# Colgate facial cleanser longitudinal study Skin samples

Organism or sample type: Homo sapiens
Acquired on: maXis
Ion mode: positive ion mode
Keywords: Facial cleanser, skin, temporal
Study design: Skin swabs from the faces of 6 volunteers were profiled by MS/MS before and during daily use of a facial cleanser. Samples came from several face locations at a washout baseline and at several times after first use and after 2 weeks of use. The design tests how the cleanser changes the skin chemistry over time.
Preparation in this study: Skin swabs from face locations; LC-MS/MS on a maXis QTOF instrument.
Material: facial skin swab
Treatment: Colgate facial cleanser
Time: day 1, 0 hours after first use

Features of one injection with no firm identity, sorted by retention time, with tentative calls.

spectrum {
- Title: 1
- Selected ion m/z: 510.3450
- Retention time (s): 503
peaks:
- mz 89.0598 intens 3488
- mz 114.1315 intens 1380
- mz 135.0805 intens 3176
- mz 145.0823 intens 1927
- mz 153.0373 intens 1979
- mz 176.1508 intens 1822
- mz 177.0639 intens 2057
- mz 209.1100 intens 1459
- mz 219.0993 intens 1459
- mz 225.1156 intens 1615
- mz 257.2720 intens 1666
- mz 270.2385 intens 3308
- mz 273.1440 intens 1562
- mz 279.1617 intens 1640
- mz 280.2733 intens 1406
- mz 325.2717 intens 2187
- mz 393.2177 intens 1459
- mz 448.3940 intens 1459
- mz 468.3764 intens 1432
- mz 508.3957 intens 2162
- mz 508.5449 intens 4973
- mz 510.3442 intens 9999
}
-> Small ions: 89.0598 C4H9O2+. Commonly read as 89.0598 (polyethylene glycol unit), though other structures fit. Formula: undetermined. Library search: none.

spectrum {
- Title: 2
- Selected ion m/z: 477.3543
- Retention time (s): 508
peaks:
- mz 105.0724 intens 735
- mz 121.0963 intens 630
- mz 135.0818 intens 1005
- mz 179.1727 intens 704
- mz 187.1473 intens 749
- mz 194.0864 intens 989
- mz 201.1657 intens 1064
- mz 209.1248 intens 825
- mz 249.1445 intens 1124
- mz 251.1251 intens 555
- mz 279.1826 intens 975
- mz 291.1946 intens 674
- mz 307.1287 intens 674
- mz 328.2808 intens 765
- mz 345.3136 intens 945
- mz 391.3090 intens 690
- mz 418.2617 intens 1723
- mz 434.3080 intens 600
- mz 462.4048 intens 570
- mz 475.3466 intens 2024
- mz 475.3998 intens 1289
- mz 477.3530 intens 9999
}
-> Losses from the precursor: C5H8O4 to 345.3136. Small ions: 121.0963 C4H13N2O2+. Formula: undetermined. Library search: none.

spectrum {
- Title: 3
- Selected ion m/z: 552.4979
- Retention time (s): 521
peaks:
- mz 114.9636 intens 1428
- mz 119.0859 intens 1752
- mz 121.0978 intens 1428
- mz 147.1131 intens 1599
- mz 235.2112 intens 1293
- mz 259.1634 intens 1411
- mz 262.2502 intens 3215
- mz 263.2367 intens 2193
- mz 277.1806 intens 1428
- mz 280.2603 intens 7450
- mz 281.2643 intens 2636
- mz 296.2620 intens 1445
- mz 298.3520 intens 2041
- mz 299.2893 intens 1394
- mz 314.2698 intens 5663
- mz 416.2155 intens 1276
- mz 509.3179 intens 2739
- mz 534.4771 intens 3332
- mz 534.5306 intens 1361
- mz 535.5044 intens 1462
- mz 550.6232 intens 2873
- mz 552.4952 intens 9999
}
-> Tentative composition C34H66NO4+. Some main peaks are unassigned, so the spectrum may be mixed.

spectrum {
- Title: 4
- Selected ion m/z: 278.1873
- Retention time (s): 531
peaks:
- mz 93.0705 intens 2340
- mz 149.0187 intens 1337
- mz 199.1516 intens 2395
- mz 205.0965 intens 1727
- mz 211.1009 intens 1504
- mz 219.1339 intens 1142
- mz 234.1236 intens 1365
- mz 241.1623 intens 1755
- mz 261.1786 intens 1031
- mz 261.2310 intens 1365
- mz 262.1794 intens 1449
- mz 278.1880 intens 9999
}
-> Tentative composition C20H24N+. A better scan would help confirm this.

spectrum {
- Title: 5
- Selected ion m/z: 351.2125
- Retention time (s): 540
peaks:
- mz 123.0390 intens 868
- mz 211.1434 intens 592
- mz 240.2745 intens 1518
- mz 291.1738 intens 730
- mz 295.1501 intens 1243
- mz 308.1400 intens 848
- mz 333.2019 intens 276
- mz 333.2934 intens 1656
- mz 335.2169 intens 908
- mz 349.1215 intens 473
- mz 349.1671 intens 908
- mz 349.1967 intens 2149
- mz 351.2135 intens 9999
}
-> Tentative composition C18H32NaO5+. The call may need more than this one scan.

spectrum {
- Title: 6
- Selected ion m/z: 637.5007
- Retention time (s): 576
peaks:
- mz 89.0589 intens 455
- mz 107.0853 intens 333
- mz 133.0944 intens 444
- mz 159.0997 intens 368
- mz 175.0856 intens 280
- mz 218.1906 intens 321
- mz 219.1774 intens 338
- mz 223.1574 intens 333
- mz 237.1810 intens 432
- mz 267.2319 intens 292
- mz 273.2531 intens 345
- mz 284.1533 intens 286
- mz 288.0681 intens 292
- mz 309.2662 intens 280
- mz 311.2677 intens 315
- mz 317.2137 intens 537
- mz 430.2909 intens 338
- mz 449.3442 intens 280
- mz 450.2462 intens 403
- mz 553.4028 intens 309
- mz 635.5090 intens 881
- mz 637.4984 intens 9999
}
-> Small ions: 107.0853 C8H11+, 89.0589 C4H9O2+. Commonly read as 89.0589 (polyethylene glycol unit), though other structures fit. Formula: undetermined. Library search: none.

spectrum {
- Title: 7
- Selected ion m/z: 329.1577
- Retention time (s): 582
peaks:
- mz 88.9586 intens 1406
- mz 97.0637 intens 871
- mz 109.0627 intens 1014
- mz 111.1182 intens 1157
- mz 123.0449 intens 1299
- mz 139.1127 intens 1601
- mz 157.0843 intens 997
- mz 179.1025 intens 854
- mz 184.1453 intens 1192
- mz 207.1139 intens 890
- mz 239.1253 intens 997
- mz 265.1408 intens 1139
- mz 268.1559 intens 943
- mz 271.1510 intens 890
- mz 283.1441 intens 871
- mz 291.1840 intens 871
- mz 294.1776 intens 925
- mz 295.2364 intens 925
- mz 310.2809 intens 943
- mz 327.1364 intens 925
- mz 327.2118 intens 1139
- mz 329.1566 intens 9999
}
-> Losses from the precursor: CH2O2 + H2O to 265.1408. Small ions: 123.0449 C7H7O2+. Formula: undetermined. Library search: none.

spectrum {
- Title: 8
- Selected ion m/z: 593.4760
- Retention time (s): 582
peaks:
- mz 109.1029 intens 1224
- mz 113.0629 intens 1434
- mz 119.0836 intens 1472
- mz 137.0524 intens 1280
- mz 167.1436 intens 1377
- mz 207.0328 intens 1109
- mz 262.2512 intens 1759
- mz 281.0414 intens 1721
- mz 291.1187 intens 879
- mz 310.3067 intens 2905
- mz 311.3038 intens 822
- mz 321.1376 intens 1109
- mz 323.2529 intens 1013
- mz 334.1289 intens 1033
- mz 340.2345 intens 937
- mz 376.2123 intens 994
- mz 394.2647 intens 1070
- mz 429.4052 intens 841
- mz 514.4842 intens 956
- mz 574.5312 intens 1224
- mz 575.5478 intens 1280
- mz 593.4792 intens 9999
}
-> Small ions: 167.1436 C11H19O+. Formula: undetermined. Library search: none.

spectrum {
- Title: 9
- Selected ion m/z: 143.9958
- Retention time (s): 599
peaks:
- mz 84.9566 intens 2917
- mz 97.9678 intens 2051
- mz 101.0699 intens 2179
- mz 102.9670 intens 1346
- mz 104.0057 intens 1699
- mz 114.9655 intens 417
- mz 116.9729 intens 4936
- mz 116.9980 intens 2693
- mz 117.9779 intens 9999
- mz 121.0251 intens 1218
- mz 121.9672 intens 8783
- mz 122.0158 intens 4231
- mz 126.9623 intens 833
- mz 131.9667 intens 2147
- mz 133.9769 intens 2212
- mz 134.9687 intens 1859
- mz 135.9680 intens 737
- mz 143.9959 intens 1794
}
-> Likely inorganic or metal-containing ion. A better scan would help confirm this.
